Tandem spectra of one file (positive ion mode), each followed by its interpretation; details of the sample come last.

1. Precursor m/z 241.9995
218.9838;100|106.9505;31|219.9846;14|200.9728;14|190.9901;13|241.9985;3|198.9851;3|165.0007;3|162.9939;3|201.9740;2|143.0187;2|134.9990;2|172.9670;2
Likely inorganic or metal-containing ion. Confidence 0.80. Retention time: 15 s.

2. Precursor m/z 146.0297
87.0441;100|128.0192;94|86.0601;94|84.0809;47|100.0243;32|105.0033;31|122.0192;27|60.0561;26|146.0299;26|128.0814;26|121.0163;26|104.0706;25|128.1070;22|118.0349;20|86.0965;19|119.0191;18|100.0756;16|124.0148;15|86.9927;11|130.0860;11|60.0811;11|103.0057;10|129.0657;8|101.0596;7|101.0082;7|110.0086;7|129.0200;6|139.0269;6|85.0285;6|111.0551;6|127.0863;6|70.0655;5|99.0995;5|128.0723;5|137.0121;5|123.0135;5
Probably not a sample metabolite as such: magnesium adduct ion, MgC3H8NO4+. This scan alone may not settle the call. Confidence 0.94. Retention time: 16 s.

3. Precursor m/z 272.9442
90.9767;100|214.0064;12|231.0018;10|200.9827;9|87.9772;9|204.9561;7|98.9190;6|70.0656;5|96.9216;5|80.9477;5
Likely inorganic or metal-containing ion. Confidence 0.80. Retention time: 17 s.

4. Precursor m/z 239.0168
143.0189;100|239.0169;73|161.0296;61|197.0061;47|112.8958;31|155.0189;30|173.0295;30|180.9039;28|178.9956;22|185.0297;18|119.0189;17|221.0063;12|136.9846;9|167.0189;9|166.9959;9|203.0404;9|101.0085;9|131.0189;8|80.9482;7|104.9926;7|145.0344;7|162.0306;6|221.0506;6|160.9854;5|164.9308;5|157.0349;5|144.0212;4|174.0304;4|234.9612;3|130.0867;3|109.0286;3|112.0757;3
Losses from the precursor: H2O to 221.0063, C2H2O to 197.0061, C2H4O2 to 178.9956. Retention time: 17 s.

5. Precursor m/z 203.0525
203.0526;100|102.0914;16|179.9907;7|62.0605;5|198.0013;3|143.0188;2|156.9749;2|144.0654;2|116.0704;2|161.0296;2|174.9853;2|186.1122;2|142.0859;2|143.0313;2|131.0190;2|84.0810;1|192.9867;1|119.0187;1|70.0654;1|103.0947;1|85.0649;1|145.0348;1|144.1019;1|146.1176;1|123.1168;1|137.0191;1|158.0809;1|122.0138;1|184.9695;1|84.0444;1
Ion formula probably C6H12NaO6+. Retention time: 17 s.

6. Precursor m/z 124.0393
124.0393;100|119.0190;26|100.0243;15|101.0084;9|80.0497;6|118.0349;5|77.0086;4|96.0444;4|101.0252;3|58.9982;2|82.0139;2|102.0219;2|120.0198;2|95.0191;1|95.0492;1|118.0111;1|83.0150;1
Ion formula C6H6NO2+; adduct and structure open. Retention time: 18 s.

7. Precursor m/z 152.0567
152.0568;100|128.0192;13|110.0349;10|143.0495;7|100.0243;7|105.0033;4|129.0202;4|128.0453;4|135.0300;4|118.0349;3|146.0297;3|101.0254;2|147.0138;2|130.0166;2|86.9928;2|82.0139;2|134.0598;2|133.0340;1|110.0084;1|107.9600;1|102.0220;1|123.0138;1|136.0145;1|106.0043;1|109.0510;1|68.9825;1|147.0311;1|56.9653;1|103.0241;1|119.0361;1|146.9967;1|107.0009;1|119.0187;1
Ion formula C5H6N5O+; adduct and structure open. Retention time: 19 s.

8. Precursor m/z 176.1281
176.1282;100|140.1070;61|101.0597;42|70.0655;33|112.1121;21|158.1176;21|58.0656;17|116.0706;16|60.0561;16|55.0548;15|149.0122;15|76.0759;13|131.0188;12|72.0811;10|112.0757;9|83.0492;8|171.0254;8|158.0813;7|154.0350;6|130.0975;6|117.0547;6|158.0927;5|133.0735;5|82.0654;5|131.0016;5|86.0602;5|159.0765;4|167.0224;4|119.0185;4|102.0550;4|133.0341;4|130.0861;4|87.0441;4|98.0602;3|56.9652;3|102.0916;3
[M+H]+ of C8H17NO3; best candidate, uncertain: 5-(2-hydroxypropylamino)pentanoic acid, CC(O)CNCCCCC(=O)O. Confidence 0.60. Retention time: 19 s.
Annotated peaks: 176.1282: C8H18NO3+ (precursor) | 158.1176: C8H16NO2+ (H2O lost) | 140.1070: C8H14NO+ (2 H2O lost) | 130.0861: C6H12NO2+ (C2H6O lost) | 117.0547: C5H9O3+ (C3H9N lost) | 116.0706: C5H10NO2+ (C3H8O lost) | 112.1121: C7H14N+ (CH2O2 + H2O lost) | 112.0757: C6H10NO+ (C2H8O2 lost) | 102.0916: C5H12NO+ (C3H6O2 lost) | 102.0550: C4H8NO2+ (C4H10O lost) | 101.0597: C5H9O2+ (C3H9NO lost) | 98.0602: C5H8NO+ (C3H10O2 lost) | 87.0441: C4H7O2+ (C4H11NO lost) | 86.0602: C4H8NO+ (C4H10O2 lost) | 83.0492: C5H7O+ (C3H11NO2 lost) | 82.0654: C5H8N+ (C3H10O3 lost) | 76.0759: C3H10NO+ | 72.0811: C4H10N+ | 70.0655: C4H8N+ | 58.0656: C3H8N+ | 55.0548: C4H7+
Ranked candidates for C8H17NO3 [M+H]+: 0.60 5-(2-hydroxypropylamino)pentanoic acid, CC(O)CNCCCCC(=O)O | 0.09 5-(3-hydroxypropylamino)pentanoic acid, O=C(O)CCCCNCCCO | 0.31 something else

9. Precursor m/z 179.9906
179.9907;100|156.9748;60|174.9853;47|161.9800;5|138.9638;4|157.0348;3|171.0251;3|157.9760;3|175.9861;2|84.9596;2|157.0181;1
Likely inorganic or metal-containing ion. Confidence 0.80. Retention time: 19 s.

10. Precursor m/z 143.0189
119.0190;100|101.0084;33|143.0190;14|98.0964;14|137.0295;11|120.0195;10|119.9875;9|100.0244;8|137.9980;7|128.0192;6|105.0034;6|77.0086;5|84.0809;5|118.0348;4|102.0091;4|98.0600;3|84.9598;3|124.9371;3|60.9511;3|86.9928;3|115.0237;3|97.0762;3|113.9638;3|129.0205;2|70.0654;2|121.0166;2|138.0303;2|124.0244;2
Probably not a sample metabolite as such: magnesium adduct ion, MgC4H7O4+. Confidence 0.52. Retention time: 19 s.

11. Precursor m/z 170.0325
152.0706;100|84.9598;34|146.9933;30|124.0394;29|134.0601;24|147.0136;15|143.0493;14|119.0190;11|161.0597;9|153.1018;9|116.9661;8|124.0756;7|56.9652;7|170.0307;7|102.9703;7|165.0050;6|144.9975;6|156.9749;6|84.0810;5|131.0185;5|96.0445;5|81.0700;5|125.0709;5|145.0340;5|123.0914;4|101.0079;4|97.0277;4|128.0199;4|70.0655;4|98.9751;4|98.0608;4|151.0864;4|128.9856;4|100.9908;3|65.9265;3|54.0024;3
Ion formula probably C4H9KN3O2+. This ion alone may not settle the call. Retention time: 20 s.

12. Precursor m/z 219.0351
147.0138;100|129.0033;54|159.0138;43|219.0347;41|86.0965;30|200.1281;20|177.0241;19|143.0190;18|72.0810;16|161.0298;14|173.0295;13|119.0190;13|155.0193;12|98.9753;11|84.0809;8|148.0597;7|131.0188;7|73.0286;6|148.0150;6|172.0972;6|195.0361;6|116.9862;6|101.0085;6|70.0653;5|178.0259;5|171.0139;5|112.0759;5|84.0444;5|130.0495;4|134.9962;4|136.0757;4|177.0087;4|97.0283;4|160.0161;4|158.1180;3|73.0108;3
Losses from the precursor: C2H2O to 177.0241, CH2O2 to 173.0295, C2H4O2 to 159.0138, CH2O2 + H2O to 155.0193. Retention time: 20 s.

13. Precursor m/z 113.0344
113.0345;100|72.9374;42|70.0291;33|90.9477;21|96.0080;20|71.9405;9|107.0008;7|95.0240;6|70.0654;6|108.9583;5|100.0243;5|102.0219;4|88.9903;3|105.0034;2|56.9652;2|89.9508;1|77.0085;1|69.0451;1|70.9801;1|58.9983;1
[M+H]+ of C4H4N2O2, probably Uracil, O=c1cc[nH]c(=O)[nH]1. Retention time: 20 s.

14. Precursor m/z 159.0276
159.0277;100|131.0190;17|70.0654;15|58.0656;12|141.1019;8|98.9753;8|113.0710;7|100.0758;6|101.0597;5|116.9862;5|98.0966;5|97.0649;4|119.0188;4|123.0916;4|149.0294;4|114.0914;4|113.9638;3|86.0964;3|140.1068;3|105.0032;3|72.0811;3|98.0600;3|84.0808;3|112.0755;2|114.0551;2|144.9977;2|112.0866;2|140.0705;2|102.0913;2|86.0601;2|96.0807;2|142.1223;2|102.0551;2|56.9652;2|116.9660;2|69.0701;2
Ion formula C5H4N4NaO+; adduct and structure open. This ion alone may not settle the call. Retention time: 21 s.

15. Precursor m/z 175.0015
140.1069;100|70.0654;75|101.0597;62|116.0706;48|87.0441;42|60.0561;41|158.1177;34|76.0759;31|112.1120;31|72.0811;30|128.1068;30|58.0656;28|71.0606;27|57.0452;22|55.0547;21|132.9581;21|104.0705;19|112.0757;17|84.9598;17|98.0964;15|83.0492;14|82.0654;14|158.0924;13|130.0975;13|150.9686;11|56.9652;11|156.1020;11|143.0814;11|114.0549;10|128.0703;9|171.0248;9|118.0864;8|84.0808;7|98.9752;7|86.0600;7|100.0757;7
Unknown. Retention time: 21 s.

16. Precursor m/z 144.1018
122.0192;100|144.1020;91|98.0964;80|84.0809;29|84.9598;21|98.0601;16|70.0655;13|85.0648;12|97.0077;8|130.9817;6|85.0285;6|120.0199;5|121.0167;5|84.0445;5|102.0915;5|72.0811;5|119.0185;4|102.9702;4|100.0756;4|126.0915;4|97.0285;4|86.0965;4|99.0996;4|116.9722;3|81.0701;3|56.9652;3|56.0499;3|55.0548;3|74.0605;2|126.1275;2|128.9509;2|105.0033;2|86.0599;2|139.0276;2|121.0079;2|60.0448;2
Ion formula C7H14NO2+; adduct and structure open. Confidence 1.00. Retention time: 22 s.
Annotated peaks: 144.1020: C7H14NO2+ (precursor) | 102.0915: C5H12NO+ (C2H2O lost) | 98.0964: C6H12N+ (CH2O2 lost) | 98.0601: C5H8NO+ (C2H6O lost) | 85.0648: C5H9O+ (C2H5NO lost) | 85.0285: C4H5O2+ (C3H9N lost) | 84.0809: C5H10N+ (C2H4O2 lost) | 84.0445: C4H6NO+ (C3H8O lost) | 72.0811: C4H10N+ (C3H4O2 lost) | 70.0655: C4H8N+ (C3H6O2 lost)

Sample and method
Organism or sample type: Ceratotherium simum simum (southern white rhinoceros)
Mass spectrometer: Q Exactive
Preparation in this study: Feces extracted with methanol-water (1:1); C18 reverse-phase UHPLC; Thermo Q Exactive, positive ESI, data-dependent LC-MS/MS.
Sample: sex: female; health: healthy; method: C18 reverse phase, positive ESI, Q Exactive; material: feces; extract: methanol-water (1:1)
Title: SD Zoo - Rhino fecal samples 2019
Accession: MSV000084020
